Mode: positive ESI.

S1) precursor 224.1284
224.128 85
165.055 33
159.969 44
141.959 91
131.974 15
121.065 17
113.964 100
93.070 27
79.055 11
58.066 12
Composition C12H18NO3+; not identified further. This scan alone may not settle the call. Some main peaks are unassigned, so the spectrum may be mixed. tR 281 s.

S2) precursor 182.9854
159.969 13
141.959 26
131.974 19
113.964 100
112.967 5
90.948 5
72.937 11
Reads as inorganic or metal-containing ion. tR 275 s.

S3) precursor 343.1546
164.079 10
163.076 100 C10H11O2+
106.037 5
105.034 61 C7H5O+
Tentatively Di(propylene glycol) dibenzoate, CC(COCC(C)OC(=O)c1ccccc1)OC(=O)c1ccccc1 (C20H22O5, [M+H]+). Likely class: Benzene and substituted derivatives. tR 277 s.
Possible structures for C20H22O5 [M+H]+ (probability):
Di(propylene glycol) dibenzoate, CC(COCC(C)OC(=O)c1ccccc1)OC(=O)c1ccccc1: 0.61
2-(2-benzoyloxypropoxy)propyl benzoate, CC(COC(=O)c1ccccc1)OCC(C)OC(=O)c1ccccc1: 0.11
3-(3-benzoyloxypropoxy)propyl benzoate, O=C(OCCCOCCCOC(=O)c1ccccc1)c1ccccc1: 0.10
2-(1-benzoyloxypropan-2-yloxy)propyl benzoate, CC(COC(=O)c1ccccc1)OC(C)COC(=O)c1ccccc1: 0.09
none of these: 0.09

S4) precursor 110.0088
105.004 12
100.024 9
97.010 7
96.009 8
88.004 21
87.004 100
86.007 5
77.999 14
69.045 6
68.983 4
Reads as magnesium adduct ion (MgC3H4NO2+). tR 274 s.

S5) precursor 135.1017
120.045 19
118.065 12
113.047 21
111.969 9
107.086 9
95.036 7
91.054 19
89.060 19 C4H9O2+
85.052 9
73.065 100 C4H9O+
Tentatively 2-(2-Ethoxyethoxy)ethanol, CCOCCOCCO (C6H14O3, [M+H]+). Likely class: Organooxygen compounds. tR 278 s.
Possible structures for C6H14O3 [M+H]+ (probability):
2-(2-Ethoxyethoxy)ethanol, CCOCCOCCO: 0.69
none of these: 0.31

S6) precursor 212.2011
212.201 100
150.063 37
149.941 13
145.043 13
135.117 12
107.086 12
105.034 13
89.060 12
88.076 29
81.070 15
Ion formula probably C13H26NO+. tR 277 s.

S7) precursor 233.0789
233.079 100 precursor
217.107 36
210.900 8
193.931 10
188.092 34
179.071 16 C10H11O3+ (*COCCOC(=O)c1ccccc1)
173.081 8 C8H13O4+
151.033 8
73.029 96 C3H5O2+
57.070 20 C4H9+
[M+Na]+ of C11H14O4, probably 2-(2-Hydroxyethoxy)ethyl benzoate, O=C(OCCOCCO)c1ccccc1. Another ion of the same compound would help confirm this. tR 273 s.

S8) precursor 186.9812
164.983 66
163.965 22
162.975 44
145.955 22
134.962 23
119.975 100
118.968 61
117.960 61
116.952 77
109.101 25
Reads as inorganic or metal-containing ion. tR 277 s.

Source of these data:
Instrument: Q Exactive
Run type: blank
Method: C18 positive mode DDA Q Exactive
Study: Maternal Infant Mouse Antibiotics
